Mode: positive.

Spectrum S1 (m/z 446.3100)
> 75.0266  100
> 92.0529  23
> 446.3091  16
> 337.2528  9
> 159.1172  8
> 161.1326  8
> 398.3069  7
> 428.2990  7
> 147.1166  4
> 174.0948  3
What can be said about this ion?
Ion formula probably C27H44NO2S+. Estimated probability 0.72. Retention time: 4.9 min.
Peaks:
75.0266 C3H7S+
92.0529 C3H10NS+
159.1172 C12H15+
161.1326 C12H17+
337.2528 C24H33O+
398.3069 C26H40NO2+
428.2990 C27H42NOS+
446.3091 C27H44NO2S+ precursor
Possible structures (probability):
0.17 CSCCNC(=O)CCC(C)C1CCC2C3C(O)C(O)C4CC(O)CCC4(C)C3CCC12C as [M+H-2H2O]+
0.06 CSCCNC(=O)CCC(C)C1CCC2C3C(O)CC4CC(=O)CCC4(C)C3CCC12C as [M+H-H2O]+ (in silico)
0.77 other

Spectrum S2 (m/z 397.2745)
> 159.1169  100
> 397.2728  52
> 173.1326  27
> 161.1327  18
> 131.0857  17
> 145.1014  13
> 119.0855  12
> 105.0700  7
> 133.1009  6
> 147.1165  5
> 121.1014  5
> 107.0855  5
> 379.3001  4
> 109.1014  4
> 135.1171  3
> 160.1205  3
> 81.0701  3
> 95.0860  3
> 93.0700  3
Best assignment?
Ion formula probably C26H37O3+. Estimated probability 0.58. Retention time: 4.8 min.
Peaks:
105.0700 C8H9+
107.0855 C8H11+
119.0855 C9H11+
121.1014 C9H13+
131.0857 C10H11+
133.1009 C10H13+
145.1014 C11H13+
147.1165 C11H15+
159.1169 C12H15+
161.1327 C12H17+
173.1326 C13H17+
397.2728 C26H37O3+ precursor

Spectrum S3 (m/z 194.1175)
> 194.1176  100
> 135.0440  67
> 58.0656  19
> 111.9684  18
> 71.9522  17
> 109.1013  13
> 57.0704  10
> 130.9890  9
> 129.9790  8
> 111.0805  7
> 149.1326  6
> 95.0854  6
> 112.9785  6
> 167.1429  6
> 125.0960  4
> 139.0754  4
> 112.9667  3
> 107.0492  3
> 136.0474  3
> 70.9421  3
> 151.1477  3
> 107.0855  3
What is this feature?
C11H16NO2+; most likely C11H16NO2 as [M]+. No structure assigned. Estimated probability 0.78. Retention time: 4.8 min.
Peaks:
57.0704 C4H9+
58.0656 C3H8N+
95.0854 C7H11+
107.0492 C7H7O+
109.1013 C8H13+
111.0805 C7H11O+
125.0960 C8H13O+
135.0440 C8H7O2+
139.0754 C8H11O2+
194.1176 C11H16NO2+ precursor
Possible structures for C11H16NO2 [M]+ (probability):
0.48 (4-carboxyphenyl)methyl-trimethylazanium, C[N+](C)(C)Cc1ccc(C(=O)O)cc1
0.03 (3-carboxyphenyl)methyl-trimethylazanium, C[N+](C)(C)Cc1cccc(C(=O)O)c1
0.49 other

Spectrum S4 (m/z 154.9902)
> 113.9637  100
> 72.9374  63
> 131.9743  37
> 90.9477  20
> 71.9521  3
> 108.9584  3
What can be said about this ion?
Reads as inorganic or metal-containing ion. Estimated probability 0.80. Retention time: 4.8 min.

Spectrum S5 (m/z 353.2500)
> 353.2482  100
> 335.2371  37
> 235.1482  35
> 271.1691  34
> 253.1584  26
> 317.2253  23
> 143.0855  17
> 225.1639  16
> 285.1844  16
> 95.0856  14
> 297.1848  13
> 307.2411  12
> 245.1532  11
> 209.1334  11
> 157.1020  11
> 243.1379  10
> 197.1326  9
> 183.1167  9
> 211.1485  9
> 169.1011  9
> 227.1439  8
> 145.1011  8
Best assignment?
Ion formula probably C24H33O2+. Estimated probability 0.80. Retention time: 4.6 min.
Peaks:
95.0856 C7H11+
143.0855 C11H11+
145.1011 C11H13+
157.1020 C12H13+
169.1011 C13H13+
183.1167 C14H15+
197.1326 C15H17+
209.1334 C16H17+
211.1485 C16H19+
225.1639 C17H21+
227.1439 C16H19O+
235.1482 C18H19+
243.1379 C16H19O2+
245.1532 C16H21O2+
253.1584 C18H21O+
271.1691 C18H23O2+
285.1844 C19H25O2+
297.1848 C20H25O2+
307.2411 C23H31+
317.2253 C24H29+
335.2371 C24H31O+
353.2482 C24H33O2+ precursor

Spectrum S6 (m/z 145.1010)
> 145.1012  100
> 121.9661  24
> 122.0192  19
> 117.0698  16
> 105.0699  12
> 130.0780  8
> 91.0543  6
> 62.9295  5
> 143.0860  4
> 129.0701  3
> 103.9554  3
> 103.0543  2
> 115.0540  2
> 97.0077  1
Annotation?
Ion formula C11H13+; adduct and structure open. This scan alone may not settle the call. Retention time: 4.5 min.

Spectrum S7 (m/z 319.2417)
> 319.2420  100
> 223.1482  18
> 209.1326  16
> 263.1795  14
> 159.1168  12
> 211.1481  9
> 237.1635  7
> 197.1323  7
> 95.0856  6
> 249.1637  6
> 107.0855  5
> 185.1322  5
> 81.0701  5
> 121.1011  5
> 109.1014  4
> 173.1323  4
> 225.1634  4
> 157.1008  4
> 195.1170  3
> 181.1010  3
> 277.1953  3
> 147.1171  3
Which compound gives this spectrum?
Ion formula probably C24H31+. This scan alone may not settle the call. Estimated probability 0.68. Retention time: 4.5 min.
Peaks:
81.0701 C6H9+
95.0856 C7H11+
107.0855 C8H11+
109.1014 C8H13+
121.1011 C9H13+
147.1171 C11H15+
157.1008 C12H13+
159.1168 C12H15+
173.1323 C13H17+
181.1010 C14H13+
185.1322 C14H17+
195.1170 C15H15+
197.1323 C15H17+
209.1326 C16H17+
211.1481 C16H19+
223.1482 C17H19+
225.1634 C17H21+
237.1635 C18H21+
249.1637 C19H21+
263.1795 C20H23+
277.1953 C21H25+
319.2420 C24H31+ precursor

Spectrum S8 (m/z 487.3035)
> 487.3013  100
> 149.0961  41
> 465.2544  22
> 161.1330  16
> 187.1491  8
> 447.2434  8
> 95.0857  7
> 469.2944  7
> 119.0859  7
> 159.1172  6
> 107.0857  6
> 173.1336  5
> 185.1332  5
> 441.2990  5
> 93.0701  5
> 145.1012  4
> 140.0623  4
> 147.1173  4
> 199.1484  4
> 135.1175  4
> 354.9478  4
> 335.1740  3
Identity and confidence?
Mass differences fit H2O to 469.2944, CH2O2 to 441.2990. By mass alone: 161.1330 C12H17+, 159.1172 C12H15+, 149.0961 C10H13O+, 147.1173 C11H15+, 145.1012 C11H13+, 135.1175 C10H15+, 119.0859 C9H11+, 107.0857 C8H11+, 95.0857 C7H11+, 93.0701 C7H9+. Retention time: 4.6 min.

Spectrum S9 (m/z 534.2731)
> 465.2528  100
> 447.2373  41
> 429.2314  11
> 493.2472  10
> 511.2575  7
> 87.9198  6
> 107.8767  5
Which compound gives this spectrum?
Candidate ion formulas, none certain: C25H44NO9S+, score 0.31. Retention time: 4.7 min.

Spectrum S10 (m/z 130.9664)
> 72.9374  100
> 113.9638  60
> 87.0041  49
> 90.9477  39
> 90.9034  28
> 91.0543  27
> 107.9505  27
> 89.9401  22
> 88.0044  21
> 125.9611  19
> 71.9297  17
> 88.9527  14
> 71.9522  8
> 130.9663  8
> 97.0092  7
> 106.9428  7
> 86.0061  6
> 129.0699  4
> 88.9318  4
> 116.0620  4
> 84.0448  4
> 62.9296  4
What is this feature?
Reads as inorganic or metal-containing ion. Estimated probability 0.80. Retention time: 4.9 min.

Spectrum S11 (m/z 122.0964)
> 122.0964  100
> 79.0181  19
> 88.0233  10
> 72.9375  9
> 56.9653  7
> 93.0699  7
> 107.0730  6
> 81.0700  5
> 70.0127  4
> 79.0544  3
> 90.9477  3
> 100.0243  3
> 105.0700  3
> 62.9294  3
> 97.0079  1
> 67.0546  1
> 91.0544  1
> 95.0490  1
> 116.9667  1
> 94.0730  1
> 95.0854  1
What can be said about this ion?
C8H12N+; most likely C8H11N as [M+H]+. No structure assigned. Retention time: 4.7 min.

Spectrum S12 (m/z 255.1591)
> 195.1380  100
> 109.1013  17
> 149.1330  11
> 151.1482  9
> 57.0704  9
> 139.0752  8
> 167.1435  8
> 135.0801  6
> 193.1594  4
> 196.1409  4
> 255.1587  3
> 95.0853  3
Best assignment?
C14H23O4+; most likely C14H22O4 as [M+H]+. No structure assigned. Estimated probability 0.90. Retention time: 4.8 min.
Peaks:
57.0704 C4H9+
109.1013 C8H13+
135.0801 C9H11O+
139.0752 C8H11O2+
149.1330 C11H17+
151.1482 C11H19+
167.1435 C11H19O+
195.1380 C12H19O2+
255.1587 C14H23O4+ precursor

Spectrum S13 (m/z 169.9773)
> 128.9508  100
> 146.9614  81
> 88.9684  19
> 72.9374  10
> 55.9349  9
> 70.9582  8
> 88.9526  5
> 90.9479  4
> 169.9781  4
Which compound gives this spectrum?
Reads as inorganic or metal-containing ion. Estimated probability 0.80. Retention time: 4.8 min.

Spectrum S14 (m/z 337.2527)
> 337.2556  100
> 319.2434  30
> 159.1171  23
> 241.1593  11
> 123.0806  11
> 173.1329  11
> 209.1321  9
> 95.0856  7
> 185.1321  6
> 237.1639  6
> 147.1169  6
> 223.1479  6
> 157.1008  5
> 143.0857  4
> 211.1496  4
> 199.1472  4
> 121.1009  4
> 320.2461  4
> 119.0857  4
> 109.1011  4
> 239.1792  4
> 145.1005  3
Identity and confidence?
Candidate ion formulas, none certain: C24H33O+, score 0.96. Assuming C24H33O+: fragments: 241.1593 C17H21O+, 239.1792 C18H23+, 237.1639 C18H21+, 223.1479 C17H19+, 209.1321 C16H17+, 199.1472 C15H19+, 185.1321 C14H17+, 173.1329 C13H17+, 159.1171 C12H15+, 157.1008 C12H13+, 147.1169 C11H15+, 145.1005 C11H13+, 143.0857 C11H11+, 123.0806 C8H11O+, 121.1009 C9H13+, 119.0857 C9H11+, 109.1011 C8H13+, 95.0856 C7H11+. Mass differences fit H2O to 319.2434. Retention time: 4.8 min.

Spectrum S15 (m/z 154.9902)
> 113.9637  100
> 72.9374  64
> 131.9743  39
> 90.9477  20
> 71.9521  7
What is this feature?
Reads as inorganic or metal-containing ion. Estimated probability 0.80. Retention time: 4.5 min.

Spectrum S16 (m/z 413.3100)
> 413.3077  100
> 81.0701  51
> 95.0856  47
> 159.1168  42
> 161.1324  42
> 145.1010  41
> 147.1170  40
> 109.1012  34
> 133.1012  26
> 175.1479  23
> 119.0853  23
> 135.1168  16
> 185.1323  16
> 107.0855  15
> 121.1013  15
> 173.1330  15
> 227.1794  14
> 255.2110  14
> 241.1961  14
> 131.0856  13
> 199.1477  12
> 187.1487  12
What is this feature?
By mass alone: 173.1330 C13H17+, 161.1324 C12H17+, 159.1168 C12H15+, 147.1170 C11H15+, 145.1010 C11H13+, 135.1168 C10H15+, 133.1012 C10H13+, 131.0856 C10H11+, 121.1013 C9H13+, 119.0853 C9H11+, 109.1012 C8H13+, 107.0855 C8H11+, 95.0856 C7H11+, 81.0701 C6H9+. Retention time: 4.6 min.

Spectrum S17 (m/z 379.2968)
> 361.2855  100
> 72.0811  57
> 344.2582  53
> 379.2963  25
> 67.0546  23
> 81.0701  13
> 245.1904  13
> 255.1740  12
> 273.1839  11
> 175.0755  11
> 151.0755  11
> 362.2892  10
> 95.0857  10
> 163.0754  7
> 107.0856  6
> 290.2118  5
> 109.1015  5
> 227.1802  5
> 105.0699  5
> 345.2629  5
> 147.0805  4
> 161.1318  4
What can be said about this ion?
C22H39N2O3+; most likely C22H38N2O3 as [M+H]+. No structure assigned. Estimated probability 0.89. Retention time: 4.6 min.
Peaks:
67.0546 C5H7+
72.0811 C4H10N+
81.0701 C6H9+
95.0857 C7H11+
105.0699 C8H9+
107.0856 C8H11+
109.1015 C8H13+
147.0805 C10H11O+
151.0755 C9H11O2+
161.1318 C12H17+
163.0754 C10H11O2+
175.0755 C11H11O2+
245.1904 C17H25O+
290.2118 C18H28NO2+
344.2582 C22H34NO2+
361.2855 C22H37N2O2+
379.2963 C22H39N2O3+ precursor

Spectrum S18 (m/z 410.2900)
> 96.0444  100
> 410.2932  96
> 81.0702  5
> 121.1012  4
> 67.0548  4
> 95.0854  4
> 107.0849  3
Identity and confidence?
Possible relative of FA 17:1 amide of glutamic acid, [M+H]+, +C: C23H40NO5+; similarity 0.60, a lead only. Candidate ion formulas, none certain: C23H40NO5+, score 0.84. Assuming C23H40NO5+: main product ions: 96.0444 C5H6NO+, 81.0702 C6H9+. Retention time: 4.4 min.

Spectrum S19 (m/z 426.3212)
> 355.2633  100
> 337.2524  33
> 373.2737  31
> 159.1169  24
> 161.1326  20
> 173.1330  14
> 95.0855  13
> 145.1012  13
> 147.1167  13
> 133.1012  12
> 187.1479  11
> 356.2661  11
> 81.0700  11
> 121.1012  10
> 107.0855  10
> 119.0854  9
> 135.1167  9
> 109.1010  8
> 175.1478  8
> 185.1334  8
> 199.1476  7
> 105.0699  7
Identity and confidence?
Likely Muricholic acid, CC(CCC(=O)O)C1CCC2C3C(O)C(O)C4CC(O)CCC4(C)C3CCC12C (C24H40O5, [M+NH4]+). Likely class: Steroids and steroid derivatives. Estimated probability 0.73. Retention time: 4.5 min.
Peaks:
81.0700 C6H9+
95.0855 C7H11+
105.0699 C8H9+
107.0855 C8H11+
109.1010 C8H13+
119.0854 C9H11+
121.1012 C9H13+
133.1012 C10H13+
135.1167 C10H15+
145.1012 C11H13+
147.1167 C11H15+
159.1169 C12H15+
161.1326 C12H17+
173.1330 C13H17+
175.1478 C13H19+
185.1334 C14H17+
187.1479 C14H19+
199.1476 C15H19+
337.2524 C24H33O+
355.2633 C24H35O2+
373.2737 C24H37O3+
Possible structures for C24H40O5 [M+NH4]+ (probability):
0.73 Muricholic acid, CC(CCC(=O)O)C1CCC2C3C(O)C(O)C4CC(O)CCC4(C)C3CCC12C
0.05 CC(CCC(=O)O)C1CCC2C3C(O)CC4CC(O)CCC4(C)C3C(O)CC12C
0.22 other

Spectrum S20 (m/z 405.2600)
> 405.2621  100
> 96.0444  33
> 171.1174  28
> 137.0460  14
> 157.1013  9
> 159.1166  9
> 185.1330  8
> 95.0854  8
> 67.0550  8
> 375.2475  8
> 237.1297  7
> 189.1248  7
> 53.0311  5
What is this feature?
By mass alone: 171.1174 C13H15+, 159.1166 C12H15+, 157.1013 C12H13+, 137.0460 C5H5N4O+, 96.0444 C5H6NO+, 95.0854 C7H11+. Retention time: 4.8 min.

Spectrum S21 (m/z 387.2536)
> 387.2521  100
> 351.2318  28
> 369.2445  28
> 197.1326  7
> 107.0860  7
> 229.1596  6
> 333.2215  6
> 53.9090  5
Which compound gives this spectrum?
[M+H]+ of C24H34O4; a weak lead is Bufalin, CC12CCC(O)CC1CCC1C2CCC2(C)C(c3ccc(=O)oc3)CCC12O or something close to it. Likely class: Steroids and steroid derivatives. Estimated probability 0.62. Retention time: 4.5 min.
Peaks:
107.0860 C8H11+
197.1326 C15H17+
229.1596 C16H21O+
333.2215 C24H29O+
351.2318 C24H31O2+
387.2521 C24H35O4+ precursor
Possible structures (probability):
0.47 Bufalin, CC12CCC(O)CC1CCC1C2CCC2(C)C(c3ccc(=O)oc3)CCC12O as [M+H]+
0.08 CC1(O)CCC2C(CCCC1c1ccc(=O)oc1)CCC1=CC(O)CCC12C as [M+H]+
0.05 3alpha,12alpha-Dihydroxy-6-oxo-5beta-chol-7-en-24-oic Acid, CC(CCC(=O)O)C1CCC2C3=CC(=O)C4CC(O)CCC4(C)C3CC(O)C21C as [M+H-H2O]+
0.05 12alpha-hydroxy-3-oxochola-4,6-dien-24-oate, CC(CCC(=O)O)C1CCC2C3C=CC4=CC(=O)CCC4(C)C3CC(O)C12C as [M+H]+
0.35 other

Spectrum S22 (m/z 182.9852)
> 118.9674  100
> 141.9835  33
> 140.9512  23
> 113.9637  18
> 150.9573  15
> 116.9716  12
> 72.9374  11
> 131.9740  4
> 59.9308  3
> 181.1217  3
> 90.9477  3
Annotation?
Reads as inorganic or metal-containing ion. Estimated probability 0.80. Retention time: 4.8 min.

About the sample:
Organism: Rattus
MS platform: Q Exactive
Preparation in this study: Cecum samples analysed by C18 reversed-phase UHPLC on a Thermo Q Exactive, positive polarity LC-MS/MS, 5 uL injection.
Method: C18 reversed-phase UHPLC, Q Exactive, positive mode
Material: cecum
Title: SEED - Rat Cecum
